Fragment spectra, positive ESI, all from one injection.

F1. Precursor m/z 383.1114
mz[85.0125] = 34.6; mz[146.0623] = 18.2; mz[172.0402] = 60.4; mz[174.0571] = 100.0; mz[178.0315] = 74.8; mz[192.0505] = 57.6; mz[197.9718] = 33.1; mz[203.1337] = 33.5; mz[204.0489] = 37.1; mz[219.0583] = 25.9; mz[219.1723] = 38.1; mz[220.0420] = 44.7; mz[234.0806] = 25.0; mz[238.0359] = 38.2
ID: Ranked ion formulas (unconfirmed): C13H23N2O9S+ 0.18. Elutes at 25.3 min.

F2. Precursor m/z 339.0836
mz[73.0166] = 4.8; mz[97.0094] = 4.4 (C5H5S+); mz[114.0368] = 10.9 (C5H8NS+); mz[125.0903] = 4.8; mz[126.0284] = 5.8; mz[134.0108] = 7.3; mz[160.0432] = 100.0 (C6H10NO2S+); mz[175.0821] = 6.0; mz[180.0422] = 3.5; mz[186.0558] = 21.3 (C11H8NO2+); mz[190.0288] = 17.8; mz[332.7569] = 4.3; mz[339.0817] = 7.9 (C15H19N2O3S2+ (precursor))
ID: Likely formula C15H18N2O3S2 ([M+H]+, ion C15H19N2O3S2+). A better scan would help confirm this. Confidence 0.93. Elutes at 25.7 min.
Chance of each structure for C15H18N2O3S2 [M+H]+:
  Pyochelin Methyl Ester, COC(=O)C1CSC(C2CSC(c3ccccc3O)=N2)N1C 30%
  Thiazostatin B, CN1C(C2CSC(c3ccccc3O)=N2)SCC1(C)C(=O)O 20%
  something else 50%

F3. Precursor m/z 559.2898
mz[55.0523] = 6.8 (C4H7+); mz[57.0707] = 31.8 (C4H9+); mz[69.0704] = 16.8 (C5H9+); mz[71.0854] = 14.9 (C5H11+); mz[81.0720] = 8.7; mz[83.0859] = 15.8 (C6H11+); mz[85.1009] = 6.1 (C6H13+); mz[95.0859] = 16.2 (C7H11+); mz[98.9827] = 8.5 (H4O4P+); mz[109.1022] = 5.8 (C8H13+); mz[123.1155] = 12.9 (C9H15+); mz[155.0094] = 32.1 (C3H8O5P+); mz[299.2601] = 100.0 (C18H35O3+); mz[327.1234] = 5.7 (C12H24O8P+)
ID: Likely formula C24H47O12P ([M+H]+, ion C24H48O12P+). Class: Glycerophospholipids. A better scan would help confirm this. Confidence 0.92. Elutes at 25.1 min.

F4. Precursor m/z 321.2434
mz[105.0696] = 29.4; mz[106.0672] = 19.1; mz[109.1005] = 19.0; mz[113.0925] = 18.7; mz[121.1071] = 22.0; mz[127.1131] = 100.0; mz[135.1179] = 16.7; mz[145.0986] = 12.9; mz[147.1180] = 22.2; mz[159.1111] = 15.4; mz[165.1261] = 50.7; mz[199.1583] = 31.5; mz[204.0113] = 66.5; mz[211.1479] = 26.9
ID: Small ions: 135.1179 C10H15+, 127.1131 C8H15O+. Elutes at 25.4 min.

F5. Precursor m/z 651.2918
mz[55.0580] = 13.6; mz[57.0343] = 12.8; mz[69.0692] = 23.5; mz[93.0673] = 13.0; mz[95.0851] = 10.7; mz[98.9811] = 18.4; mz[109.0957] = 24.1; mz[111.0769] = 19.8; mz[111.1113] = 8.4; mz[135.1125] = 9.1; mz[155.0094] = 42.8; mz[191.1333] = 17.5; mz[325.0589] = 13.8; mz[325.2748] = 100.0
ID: Small ions: 69.0692 C5H9+, 57.0343 C3H5O+. Elutes at 25.1 min.

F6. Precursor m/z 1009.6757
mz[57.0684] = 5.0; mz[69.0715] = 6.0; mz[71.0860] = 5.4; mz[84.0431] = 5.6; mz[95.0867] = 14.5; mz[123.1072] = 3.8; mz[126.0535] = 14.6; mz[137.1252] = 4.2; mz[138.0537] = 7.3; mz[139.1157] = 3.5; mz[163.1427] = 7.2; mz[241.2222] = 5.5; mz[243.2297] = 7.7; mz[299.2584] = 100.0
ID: Small ions: 95.0867 C7H11+, 71.0860 C5H11+, 69.0715 C5H9+. Elutes at 25.8 min.

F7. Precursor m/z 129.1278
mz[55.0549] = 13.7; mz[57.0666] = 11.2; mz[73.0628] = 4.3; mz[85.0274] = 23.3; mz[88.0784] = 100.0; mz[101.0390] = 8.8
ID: Likely formula C8H16O ([M+H]+, ion C8H17O+). Much of the strong signal is not assigned to this ion. Elutes at 25.1 min.

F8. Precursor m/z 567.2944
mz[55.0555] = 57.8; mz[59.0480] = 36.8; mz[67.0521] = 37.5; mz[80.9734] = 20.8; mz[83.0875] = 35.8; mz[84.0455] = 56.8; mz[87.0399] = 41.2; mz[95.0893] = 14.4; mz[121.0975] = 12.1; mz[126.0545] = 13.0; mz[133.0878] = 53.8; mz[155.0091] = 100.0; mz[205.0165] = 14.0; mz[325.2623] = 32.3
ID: Small ions: 84.0455 C4H6NO+, 59.0480 C3H7O+, 55.0555 C4H7+. Possible markers: 84.0455 (glutamate or glutamine fragment). Elutes at 25.4 min.

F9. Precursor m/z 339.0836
mz[70.9916] = 3.4; mz[87.0170] = 4.8 (C2H3N2O2+); mz[88.0182] = 5.4; mz[132.0504] = 8.8; mz[134.0051] = 5.8 (C7H4NS+); mz[142.0670] = 17.9 (C7H12NS+); mz[160.0422] = 100.0 (C6H10NO2S+); mz[165.1237] = 4.9; mz[180.0468] = 21.1 (C9H10NOS+); mz[186.0557] = 5.5 (C11H8NO2+); mz[190.0289] = 21.6; mz[208.0443] = 3.8; mz[222.0037] = 14.5 (C10H8NOS2+)
ID: [M+H]+ of C15H18N2O3S2; best candidate, uncertain: Pyochelin Methyl Ester, COC(=O)C1CSC(C2CSC(c3ccccc3O)=N2)N1C. A better scan would help confirm this. Confidence 0.53. Elutes at 25.4 min.
Chance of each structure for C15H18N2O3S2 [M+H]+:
  Pyochelin Methyl Ester, COC(=O)C1CSC(C2CSC(c3ccccc3O)=N2)N1C 53%
  Thiazostatin B, CN1C(C2CSC(c3ccccc3O)=N2)SCC1(C)C(=O)O 9%
  something else 38%

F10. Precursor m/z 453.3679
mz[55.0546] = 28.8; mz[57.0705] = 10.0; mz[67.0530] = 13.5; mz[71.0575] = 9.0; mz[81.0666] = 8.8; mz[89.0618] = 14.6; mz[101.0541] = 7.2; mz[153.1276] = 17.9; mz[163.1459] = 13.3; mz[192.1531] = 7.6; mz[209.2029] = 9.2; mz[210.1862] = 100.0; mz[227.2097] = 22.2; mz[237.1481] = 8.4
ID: Small ions: 57.0705 C4H9+, 55.0546 C4H7+. Elutes at 25.4 min.

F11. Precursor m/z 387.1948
mz[57.0684] = 4.0; mz[83.0502] = 14.8 (C5H7O+); mz[101.0584] = 12.9 (C5H9O2+); mz[175.0153] = 100.0; mz[176.0431] = 3.8; mz[181.0203] = 3.5; mz[199.0346] = 3.8; mz[231.0755] = 7.1 (C12H11N2O3+); mz[275.0657] = 8.0 (C13H11N2O5+); mz[313.1345] = 4.2; mz[331.1247] = 34.5 (C17H19N2O5+ (C4H8 lost))
ID: Best ion formula, uncertain: C21H27N2O5+. Confidence 0.75. Elutes at 25.4 min.

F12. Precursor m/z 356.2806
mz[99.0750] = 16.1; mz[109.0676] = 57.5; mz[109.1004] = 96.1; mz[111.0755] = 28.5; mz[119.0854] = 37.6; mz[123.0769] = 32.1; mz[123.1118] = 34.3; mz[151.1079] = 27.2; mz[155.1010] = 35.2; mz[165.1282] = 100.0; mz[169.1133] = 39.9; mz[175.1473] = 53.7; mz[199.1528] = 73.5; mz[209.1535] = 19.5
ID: Best ion formula, uncertain: C20H38NO4+. Much of the strong signal is not assigned to this ion. Elutes at 25.5 min.

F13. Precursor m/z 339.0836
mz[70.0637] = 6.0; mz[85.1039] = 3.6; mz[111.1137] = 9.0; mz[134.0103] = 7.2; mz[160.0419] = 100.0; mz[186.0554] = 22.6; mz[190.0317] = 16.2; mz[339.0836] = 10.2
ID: Small ions: 70.0637 C4H8N+. Ranked ion formulas (unconfirmed): C15H19N2O3S2+ 0.25. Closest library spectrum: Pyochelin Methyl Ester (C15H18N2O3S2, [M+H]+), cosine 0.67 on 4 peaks; too weak to name it. Elutes at 25.2 min.

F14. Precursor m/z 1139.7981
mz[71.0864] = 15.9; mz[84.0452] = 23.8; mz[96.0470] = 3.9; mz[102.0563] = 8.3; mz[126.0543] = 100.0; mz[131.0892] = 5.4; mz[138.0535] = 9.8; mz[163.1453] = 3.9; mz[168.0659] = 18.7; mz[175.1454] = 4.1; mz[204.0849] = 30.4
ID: Small ions: 102.0563 C4H8NO2+, 84.0452 C4H6NO+, 71.0864 C5H11+. Possible markers: 84.0452 (glutamate or glutamine fragment). Elutes at 25.8 min.

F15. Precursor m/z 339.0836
mz[114.0286] = 3.1; mz[115.0501] = 7.5 (C4H7N2O2+); mz[132.0478] = 15.3 (C5H10NOS+); mz[142.0677] = 14.2 (C7H12NS+); mz[160.0425] = 100.0 (C6H10NO2S+); mz[180.0460] = 25.9; mz[186.0565] = 25.2; mz[190.0323] = 34.3 (C10H8NOS+); mz[220.0383] = 5.4; mz[320.9983] = 3.0
ID: Likely formula C15H18N2O3S2 ([M+H]+, ion C15H19N2O3S2+). Confidence 0.94. Elutes at 25.8 min.
Chance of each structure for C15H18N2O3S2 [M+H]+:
  Pyochelin Methyl Ester, COC(=O)C1CSC(C2CSC(c3ccccc3O)=N2)N1C 30%
  Thiazostatin B, CN1C(C2CSC(c3ccccc3O)=N2)SCC1(C)C(=O)O 22%
  something else 48%

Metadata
Sample origin: Streptomyces sp.
MS platform: 6530A Q-TOF LC/MS
Latitude and longitude as deposited: 18.06 N, 89.48 W
Title: Mexican Actinobacterial Isolates
MassIVE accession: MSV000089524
